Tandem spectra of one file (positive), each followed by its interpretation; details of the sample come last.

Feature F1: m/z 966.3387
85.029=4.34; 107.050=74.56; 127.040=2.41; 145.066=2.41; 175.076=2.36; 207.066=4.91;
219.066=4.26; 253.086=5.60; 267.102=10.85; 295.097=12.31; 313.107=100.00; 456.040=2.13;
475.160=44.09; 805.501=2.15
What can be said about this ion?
C48H56NO20+; most likely C24H26O10 as [2M+NH4]+. No structure assigned. Another ion of the same compound would help confirm this. Confidence 0.76. RT = 6.7 min

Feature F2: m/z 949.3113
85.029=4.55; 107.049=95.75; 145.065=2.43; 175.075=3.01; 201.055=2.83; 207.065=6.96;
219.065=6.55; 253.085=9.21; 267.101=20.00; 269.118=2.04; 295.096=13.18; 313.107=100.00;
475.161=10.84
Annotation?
C48H53O20+; most likely C24H26O10 as [2M+H]+. No structure assigned. Another ion of the same compound would help confirm this. Confidence 0.74. RT = 6.7 min

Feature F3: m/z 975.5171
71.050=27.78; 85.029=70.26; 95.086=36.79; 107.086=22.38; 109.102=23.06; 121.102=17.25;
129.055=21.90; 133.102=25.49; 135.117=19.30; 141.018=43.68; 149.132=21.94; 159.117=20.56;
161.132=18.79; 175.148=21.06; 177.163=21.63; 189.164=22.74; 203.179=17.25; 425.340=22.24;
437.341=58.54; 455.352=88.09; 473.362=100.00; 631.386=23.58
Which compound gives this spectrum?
Peaks explained: 473.362 C30H49O4+, 455.352 C30H47O3+, 437.341 C30H45O2+, 141.018 C6H5O4+, 95.086 C7H11+, 85.029 C4H5O2+. Tentatively CC1OC(OC2C(OC3C(OC4CCC5(C)C(CCC6(C)C5CC=C5C7CC(C)(CO)C(O)C(O)C7(C)CCC56C)C4(C)CO)OC(C(=O)O)C(O)C3O)OC(CO)C(O)C2O)C(O)C(O)C1O or a related isomer (C48H78O20, [M+H]+). Class: Prenol lipids. Confidence 0.51. RT = 7.3 min

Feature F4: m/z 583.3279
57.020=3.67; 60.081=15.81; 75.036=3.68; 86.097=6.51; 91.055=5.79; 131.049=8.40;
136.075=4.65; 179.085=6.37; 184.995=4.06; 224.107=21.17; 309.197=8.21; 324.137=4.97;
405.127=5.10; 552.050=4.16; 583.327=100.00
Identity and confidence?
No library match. Formula: undetermined. RT = 7.7 min

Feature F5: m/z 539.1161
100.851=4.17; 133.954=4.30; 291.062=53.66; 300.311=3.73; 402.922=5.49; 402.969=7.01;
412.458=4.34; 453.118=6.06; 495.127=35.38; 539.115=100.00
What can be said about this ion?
Tentatively 6'-Malonyl Ononin, COc1ccc(-c2coc3cc(OC4OC(COC(=O)CC(=O)O)C(O)C(O)C4O)ccc3c2=O)cc1 or a related isomer (C25H24O12, [M+Na]+). Class: Isoflavonoids. Confidence 0.62. RT = 7.3 min.
Possible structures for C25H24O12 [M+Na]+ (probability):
- 0.62 6'-Malonyl Ononin, COc1ccc(-c2coc3cc(OC4OC(COC(=O)CC(=O)O)C(O)C(O)C4O)ccc3c2=O)cc1
- 0.38 none of these

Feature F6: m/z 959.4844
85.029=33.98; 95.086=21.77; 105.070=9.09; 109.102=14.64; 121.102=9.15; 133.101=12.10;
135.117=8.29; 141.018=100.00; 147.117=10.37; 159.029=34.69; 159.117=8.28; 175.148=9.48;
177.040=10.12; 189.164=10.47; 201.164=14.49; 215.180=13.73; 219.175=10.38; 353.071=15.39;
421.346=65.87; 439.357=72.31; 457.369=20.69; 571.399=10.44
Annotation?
Tentatively CC1(C)CC2C3=CCC4C5(C)CCC(OC6OC(C(=O)O)C(O)C(O)C6OC6OC(C(=O)O)C(O)C(O)C6O)C(C)(CO)C5CCC4(C)C3(C)CCC2(C)C(OC2OCC(O)C(O)C2O)C1O or a related isomer (C47H74O20, [M+H]+). Class: Prenol lipids. Confidence 0.68. RT = 6.9 min.
Possible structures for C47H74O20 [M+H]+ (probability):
- 0.68 CC1(C)CC2C3=CCC4C5(C)CCC(OC6OC(C(=O)O)C(O)C(O)C6OC6OC(C(=O)O)C(O)C(O)C6O)C(C)(CO)C5CCC4(C)C3(C)CCC2(C)C(OC2OCC(O)C(O)C2O)C1O
- 0.32 none of these

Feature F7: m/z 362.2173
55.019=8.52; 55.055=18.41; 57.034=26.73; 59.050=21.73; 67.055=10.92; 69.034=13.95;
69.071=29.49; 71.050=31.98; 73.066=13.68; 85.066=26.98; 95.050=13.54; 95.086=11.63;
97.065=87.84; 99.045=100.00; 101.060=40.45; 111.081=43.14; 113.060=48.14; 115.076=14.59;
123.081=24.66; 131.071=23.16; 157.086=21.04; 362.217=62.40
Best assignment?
C17H32NO7+; most likely C17H28O7 as [M+NH4]+. No structure assigned. Confidence 0.83. RT = 9.3 min

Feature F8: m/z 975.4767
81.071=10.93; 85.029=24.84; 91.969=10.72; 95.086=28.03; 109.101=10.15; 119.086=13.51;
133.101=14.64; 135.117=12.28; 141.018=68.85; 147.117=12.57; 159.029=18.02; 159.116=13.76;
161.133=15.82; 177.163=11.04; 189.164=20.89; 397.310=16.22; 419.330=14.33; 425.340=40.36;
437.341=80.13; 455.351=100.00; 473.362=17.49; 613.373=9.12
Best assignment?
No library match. Formula: undetermined. RT = 6.5 min

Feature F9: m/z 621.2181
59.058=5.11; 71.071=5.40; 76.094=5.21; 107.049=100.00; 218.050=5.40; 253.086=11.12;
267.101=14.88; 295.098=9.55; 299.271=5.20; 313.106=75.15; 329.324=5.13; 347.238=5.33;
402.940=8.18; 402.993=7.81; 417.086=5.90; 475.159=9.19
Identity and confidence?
Peaks explained: 313.106 C18H17O5+, 267.101 C17H15O3+, 107.049 C7H7O+. C30H37O14+; most likely C30H36O14 as [M+H]+. No structure assigned. Confidence 0.74. RT = 6.4 min

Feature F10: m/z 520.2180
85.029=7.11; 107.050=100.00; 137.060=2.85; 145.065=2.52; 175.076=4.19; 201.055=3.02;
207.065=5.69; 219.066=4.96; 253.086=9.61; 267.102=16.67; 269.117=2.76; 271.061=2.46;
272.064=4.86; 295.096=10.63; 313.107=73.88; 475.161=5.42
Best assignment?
Best ion formula, uncertain: C26H34NO10+. Confidence 0.56. RT = 6.7 min

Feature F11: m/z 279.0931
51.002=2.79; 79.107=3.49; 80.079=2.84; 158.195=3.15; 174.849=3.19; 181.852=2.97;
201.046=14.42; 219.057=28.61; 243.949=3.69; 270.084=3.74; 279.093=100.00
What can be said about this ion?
Best ion formula, uncertain: C18H16OP+. RT = 8.6 min

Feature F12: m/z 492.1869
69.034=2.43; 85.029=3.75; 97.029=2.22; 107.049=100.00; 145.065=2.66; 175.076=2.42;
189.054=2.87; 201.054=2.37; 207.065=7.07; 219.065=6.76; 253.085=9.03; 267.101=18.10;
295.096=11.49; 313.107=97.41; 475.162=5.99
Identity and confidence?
Assigned ions: 313.107 C18H17O5+, 295.096 C18H15O4+, 267.101 C17H15O3+, 253.085 C16H13O3+, 207.065 C11H11O4+, 107.049 C7H7O+. C24H30NO10+; most likely C24H26O10 as [M+NH4]+. No structure assigned. Confidence 0.89. RT = 6.7 min.
Possible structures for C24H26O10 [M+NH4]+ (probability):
- 0.39 COc1ccc(C2=CC(=O)OC2Cc2ccc(O)cc2)c(OC2OC(CO)C(O)C(O)C2O)c1
- 0.61 none of these

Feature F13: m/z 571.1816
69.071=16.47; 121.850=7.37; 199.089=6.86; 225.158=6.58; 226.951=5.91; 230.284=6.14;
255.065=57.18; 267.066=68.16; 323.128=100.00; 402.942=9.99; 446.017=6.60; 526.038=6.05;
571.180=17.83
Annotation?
Fragment formulas: 323.128 C20H19O4+, 267.066 C16H11O4+. Best ion formula, uncertain: C29H31O12+. Confidence 0.74. RT = 8.0 min

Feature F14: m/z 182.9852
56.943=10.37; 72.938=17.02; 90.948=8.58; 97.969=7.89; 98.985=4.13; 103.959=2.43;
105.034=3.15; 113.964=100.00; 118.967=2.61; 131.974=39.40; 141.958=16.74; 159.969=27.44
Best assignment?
Reads as inorganic or metal-containing ion. Confidence 0.80. RT = 9.5 min

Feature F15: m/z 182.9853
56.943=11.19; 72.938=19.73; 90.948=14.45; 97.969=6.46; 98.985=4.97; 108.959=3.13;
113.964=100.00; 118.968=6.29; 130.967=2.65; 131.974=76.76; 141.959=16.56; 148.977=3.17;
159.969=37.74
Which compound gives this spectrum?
Reads as inorganic or metal-containing ion. Confidence 0.80. RT = 10.0 min

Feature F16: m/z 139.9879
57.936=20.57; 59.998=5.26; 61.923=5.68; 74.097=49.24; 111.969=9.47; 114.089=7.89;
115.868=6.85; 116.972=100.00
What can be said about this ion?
Reads as inorganic or metal-containing ion. Confidence 0.80. RT = 9.4 min

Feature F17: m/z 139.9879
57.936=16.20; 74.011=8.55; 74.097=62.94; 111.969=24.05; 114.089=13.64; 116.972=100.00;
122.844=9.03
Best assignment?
Reads as inorganic or metal-containing ion. Confidence 0.80. RT = 8.8 min

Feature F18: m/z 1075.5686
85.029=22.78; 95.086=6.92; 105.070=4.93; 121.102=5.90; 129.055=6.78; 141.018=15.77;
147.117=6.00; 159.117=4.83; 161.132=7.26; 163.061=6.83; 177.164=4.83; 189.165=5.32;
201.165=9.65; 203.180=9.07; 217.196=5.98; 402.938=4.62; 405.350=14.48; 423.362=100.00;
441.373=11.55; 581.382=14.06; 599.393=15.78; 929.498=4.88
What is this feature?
Fragment formulas: 423.362 C30H47O+, 85.029 C4H5O2+. Likely CC1OC(OC2CC(C)(C)CC3C4=CCC5C6(C)CCC(OC7OC(C(=O)O)C(O)C(O)C7OC7OC(CO)C(O)C(O)C7OC7OCC(O)C(O)C7O)C(C)(CO)C6CCC5(C)C4(C)CCC23C)C(O)C(O)C1O or a close isomer (C53H86O22, [M+H]+). Confidence 0.81. RT = 7.5 min

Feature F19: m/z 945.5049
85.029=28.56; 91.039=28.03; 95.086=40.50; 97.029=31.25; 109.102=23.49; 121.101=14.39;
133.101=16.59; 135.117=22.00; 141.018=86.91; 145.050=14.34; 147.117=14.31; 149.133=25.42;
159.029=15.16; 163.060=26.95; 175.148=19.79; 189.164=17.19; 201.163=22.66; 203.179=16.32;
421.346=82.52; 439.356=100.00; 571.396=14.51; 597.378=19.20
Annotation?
The ion is C47H77O19+. Confidence 1.00. RT = 7.0 min

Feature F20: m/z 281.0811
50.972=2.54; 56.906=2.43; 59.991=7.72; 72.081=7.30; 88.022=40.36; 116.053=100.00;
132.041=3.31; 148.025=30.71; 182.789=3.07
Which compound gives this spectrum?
Likely S-(diethylcarbamothioylsulfanyl) N,N-diethylcarbamothioate, CCN(CC)C(=O)SSC(=S)N(CC)CC (C10H20N2OS3, [M+H]+). Confidence 0.73. RT = 9.8 min.
Possible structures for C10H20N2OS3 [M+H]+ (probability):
- 0.73 S-(diethylcarbamothioylsulfanyl) N,N-diethylcarbamothioate, CCN(CC)C(=O)SSC(=S)N(CC)CC
- 0.27 none of these

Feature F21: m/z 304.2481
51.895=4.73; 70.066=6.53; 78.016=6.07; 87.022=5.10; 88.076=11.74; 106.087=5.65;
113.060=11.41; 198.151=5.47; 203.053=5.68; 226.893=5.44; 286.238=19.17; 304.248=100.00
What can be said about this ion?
C16H34NO4+; most likely C16H33NO4 as [M+H]+. No structure assigned. Confidence 0.71. RT = 6.8 min

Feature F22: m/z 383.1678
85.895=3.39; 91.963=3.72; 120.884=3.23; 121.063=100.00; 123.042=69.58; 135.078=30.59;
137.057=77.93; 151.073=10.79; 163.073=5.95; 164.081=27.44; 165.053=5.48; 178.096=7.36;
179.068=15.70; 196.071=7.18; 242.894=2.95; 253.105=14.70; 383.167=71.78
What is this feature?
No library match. Candidate ion formulas, none certain: C17H28NaO8+ (89% of fragment height). If right, neutral C17H28O8, [M+Na]+. RT = 9.7 min

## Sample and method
Organism: Pueraria montana var. lobata
Mass spectrometer: orbitrap Q-Exactive focus
Material: root aqueous extract
Dataset: 2107 absorption Pueraria montana lobata
